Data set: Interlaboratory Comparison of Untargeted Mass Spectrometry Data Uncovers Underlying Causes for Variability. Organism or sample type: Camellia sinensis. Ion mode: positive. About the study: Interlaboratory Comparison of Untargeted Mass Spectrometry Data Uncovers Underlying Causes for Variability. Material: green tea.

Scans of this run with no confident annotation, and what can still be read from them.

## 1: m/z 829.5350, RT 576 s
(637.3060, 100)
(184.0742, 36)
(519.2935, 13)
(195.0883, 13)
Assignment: Reads as siloxane background ion. This scan alone may not settle the call. (p = 0.93)

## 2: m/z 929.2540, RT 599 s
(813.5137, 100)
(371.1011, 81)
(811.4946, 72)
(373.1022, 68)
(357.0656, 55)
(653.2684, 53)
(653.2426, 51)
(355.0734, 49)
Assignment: Reads as siloxane background ion. This scan alone may not settle the call. (p = 0.93)

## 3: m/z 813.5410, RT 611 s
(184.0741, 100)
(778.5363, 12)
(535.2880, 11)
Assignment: Reads as siloxane background ion. This scan alone may not settle the call. (p = 0.93)

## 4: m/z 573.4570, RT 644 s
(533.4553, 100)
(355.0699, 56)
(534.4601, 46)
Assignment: Reads as siloxane background ion. This scan alone may not settle the call. (p = 0.93)

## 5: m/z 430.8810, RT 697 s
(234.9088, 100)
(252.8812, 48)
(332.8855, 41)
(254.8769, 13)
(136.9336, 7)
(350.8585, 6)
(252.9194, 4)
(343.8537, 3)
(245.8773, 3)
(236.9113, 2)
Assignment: Reads as inorganic or metal-containing ion. (p = 0.80)

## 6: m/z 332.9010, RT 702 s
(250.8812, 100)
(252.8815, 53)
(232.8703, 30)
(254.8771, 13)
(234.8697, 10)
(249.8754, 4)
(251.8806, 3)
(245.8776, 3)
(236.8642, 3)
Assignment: Reads as inorganic or metal-containing ion. (p = 0.80)

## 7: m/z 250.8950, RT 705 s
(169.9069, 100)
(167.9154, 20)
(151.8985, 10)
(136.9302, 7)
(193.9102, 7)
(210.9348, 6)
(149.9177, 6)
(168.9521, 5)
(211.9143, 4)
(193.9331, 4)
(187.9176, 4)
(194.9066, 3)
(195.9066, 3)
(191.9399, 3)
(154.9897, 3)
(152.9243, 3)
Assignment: Reads as inorganic or metal-containing ion. (p = 0.80)

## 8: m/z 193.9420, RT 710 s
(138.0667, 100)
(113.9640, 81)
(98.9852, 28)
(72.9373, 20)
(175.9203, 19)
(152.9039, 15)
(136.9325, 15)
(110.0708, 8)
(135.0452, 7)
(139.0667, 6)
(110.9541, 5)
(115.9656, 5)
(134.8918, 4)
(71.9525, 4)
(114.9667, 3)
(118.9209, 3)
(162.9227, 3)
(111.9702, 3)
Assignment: Reads as inorganic or metal-containing ion. (p = 0.80)

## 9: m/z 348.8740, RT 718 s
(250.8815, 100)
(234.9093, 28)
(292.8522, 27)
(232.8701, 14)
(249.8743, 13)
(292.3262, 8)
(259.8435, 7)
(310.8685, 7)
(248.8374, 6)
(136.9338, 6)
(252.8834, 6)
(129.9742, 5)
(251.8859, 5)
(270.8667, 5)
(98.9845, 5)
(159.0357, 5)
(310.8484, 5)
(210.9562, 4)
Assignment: Reads as inorganic or metal-containing ion. (p = 0.80)

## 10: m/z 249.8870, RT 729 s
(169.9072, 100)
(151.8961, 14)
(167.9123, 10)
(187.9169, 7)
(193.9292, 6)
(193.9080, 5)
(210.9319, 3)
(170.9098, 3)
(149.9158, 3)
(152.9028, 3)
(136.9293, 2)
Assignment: Reads as inorganic or metal-containing ion. (p = 0.80)

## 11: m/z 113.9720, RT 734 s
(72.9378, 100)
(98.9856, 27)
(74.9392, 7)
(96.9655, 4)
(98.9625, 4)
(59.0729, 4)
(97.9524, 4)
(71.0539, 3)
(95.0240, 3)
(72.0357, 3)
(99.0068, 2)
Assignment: Reads as inorganic or metal-containing ion. (p = 0.80)

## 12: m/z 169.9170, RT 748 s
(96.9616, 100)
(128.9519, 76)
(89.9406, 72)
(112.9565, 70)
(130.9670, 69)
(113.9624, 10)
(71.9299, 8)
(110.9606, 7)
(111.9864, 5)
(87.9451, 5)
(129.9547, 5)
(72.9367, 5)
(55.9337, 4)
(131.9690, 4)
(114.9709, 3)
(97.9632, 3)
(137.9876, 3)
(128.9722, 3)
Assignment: Reads as inorganic or metal-containing ion. (p = 0.80)

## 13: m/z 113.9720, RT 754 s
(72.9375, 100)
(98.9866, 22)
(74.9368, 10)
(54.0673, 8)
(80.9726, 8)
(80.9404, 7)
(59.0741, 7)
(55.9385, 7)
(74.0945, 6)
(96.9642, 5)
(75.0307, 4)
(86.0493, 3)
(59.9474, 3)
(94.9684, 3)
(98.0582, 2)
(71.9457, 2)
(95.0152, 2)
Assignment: Reads as inorganic or metal-containing ion. (p = 0.80)

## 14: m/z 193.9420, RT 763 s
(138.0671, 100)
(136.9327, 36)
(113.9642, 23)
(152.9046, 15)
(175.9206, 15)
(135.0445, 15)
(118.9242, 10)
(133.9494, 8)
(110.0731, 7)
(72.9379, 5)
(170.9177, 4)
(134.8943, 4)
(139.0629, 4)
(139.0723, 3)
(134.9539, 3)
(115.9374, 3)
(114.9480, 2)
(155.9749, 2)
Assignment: Reads as inorganic or metal-containing ion. (p = 0.80)
